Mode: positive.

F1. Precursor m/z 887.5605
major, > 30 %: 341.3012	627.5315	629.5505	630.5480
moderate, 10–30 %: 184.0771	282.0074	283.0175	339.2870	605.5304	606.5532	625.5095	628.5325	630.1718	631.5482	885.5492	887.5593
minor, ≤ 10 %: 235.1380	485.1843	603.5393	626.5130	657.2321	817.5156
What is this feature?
Ion C47H84O13P+, likely [M+H]+ of C47H83O13P; structure open. Likely class: Glycerophospholipids. It comes off at 13.4 min.
Annotated peaks: 339.2870: C21H39O3+; 341.3012: C21H41O3+; 627.5315: C41H71O4+; 629.5505: C41H73O4+; 817.5156: C43H78O12P+ (C4H6O lost); 887.5593: C47H84O13P+ (precursor)

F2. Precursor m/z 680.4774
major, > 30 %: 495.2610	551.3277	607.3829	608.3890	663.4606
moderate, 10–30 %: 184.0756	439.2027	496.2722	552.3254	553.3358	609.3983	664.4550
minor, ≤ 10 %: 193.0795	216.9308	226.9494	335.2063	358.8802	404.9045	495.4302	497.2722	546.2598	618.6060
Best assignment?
Tentative composition C42H67NO4P+. It comes off at 13.2 min.
Annotated peaks: 439.2027: C26H32O4P+; 495.2610: C30H40O4P+ (C12H27N lost); 551.3277: C34H48O4P+ (C8H19N lost); 552.3254: C33H47NO4P+ (C9H20 lost); 608.3890: C37H55NO4P+ (C5H12 lost)

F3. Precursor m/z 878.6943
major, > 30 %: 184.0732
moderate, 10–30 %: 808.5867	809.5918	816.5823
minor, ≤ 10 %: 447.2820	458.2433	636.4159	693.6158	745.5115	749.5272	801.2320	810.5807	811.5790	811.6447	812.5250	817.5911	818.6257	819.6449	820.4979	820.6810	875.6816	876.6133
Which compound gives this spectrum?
Likely the lipid PC O-44:5 (C52H96NO7P, [M+H]+). This scan alone may not settle the call. It comes off at 13.1 min.

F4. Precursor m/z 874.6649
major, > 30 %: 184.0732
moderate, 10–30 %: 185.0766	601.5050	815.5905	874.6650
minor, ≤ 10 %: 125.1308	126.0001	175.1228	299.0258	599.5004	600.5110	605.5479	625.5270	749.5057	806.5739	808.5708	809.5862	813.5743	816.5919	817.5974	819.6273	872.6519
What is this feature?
Ion C52H93NO7P+, likely [M+H]+ of C52H92NO7P; structure open. It comes off at 13.3 min.
Annotated peaks: 125.1308: C9H17+; 599.5004: C39H67O4+; 600.5110: C35H71NO4P+; 815.5905: C49H84O7P+ (C3H9N lost); 816.5919: C48H83NO7P+ (C4H10 lost); 819.6273: C49H88O7P+ (C3H5N lost); 874.6650: C52H93NO7P+ (precursor)

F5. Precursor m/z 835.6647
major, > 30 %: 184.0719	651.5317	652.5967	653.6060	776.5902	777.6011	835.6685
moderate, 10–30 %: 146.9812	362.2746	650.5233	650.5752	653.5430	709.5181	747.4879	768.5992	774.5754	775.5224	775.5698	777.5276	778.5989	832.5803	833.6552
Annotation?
Ion C47H93N2NaO6P+, likely [M+Na]+ of C47H93N2O6P; structure open. It comes off at 13.2 min.
Annotated peaks: 709.5181: C38H75N2NaO6P+ (C9H18 lost); 776.5902: C44H84NNaO6P+ (C3H9N lost); 835.6685: C47H93N2NaO6P+ (precursor)

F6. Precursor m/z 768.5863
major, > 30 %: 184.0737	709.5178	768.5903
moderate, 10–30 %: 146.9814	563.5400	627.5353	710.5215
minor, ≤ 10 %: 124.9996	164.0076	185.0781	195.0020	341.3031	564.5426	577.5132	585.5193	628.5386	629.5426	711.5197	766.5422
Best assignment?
Tentative composition C44H83NO7P+. This scan alone may not settle the call. It comes off at 13.2 min.
Annotated peaks: 341.3031: C21H41O3+; 563.5400: C37H71O3+; 627.5353: C41H71O4+ (C3H12NO3P lost); 628.5386: C37H75NO4P+ (C7H8O3 lost); 709.5178: C41H74O7P+ (C3H9N lost); 768.5903: C44H83NO7P+ (precursor)

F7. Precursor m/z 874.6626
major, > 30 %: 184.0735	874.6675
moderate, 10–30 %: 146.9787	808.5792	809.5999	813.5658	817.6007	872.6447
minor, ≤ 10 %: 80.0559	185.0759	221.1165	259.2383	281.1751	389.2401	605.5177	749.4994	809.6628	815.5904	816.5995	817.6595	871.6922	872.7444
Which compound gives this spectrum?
Tentatively the lipid PC O-44:7 (C52H92NO7P, [M+H]+). This scan alone may not settle the call. It comes off at 13.1 min.
Annotated peaks: 221.1165: C13H17O3+; 281.1751: C16H25O4+; 815.5904: C49H84O7P+ (C3H9N lost); 817.6007: C49H86O7P+ (C3H7N lost); 874.6675: C52H93NO7P+ (precursor)

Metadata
Organism: Homo sapiens
Instrument: maXis
Preparation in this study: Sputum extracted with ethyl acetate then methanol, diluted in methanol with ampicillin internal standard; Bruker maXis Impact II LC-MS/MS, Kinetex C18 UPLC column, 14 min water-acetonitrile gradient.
Clinical group: cystic fibrosis
Material: sputum
Method: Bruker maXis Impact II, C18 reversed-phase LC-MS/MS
Extract: ethyl acetate and methanol
Dataset: Longitudinal CF Sputum Samples
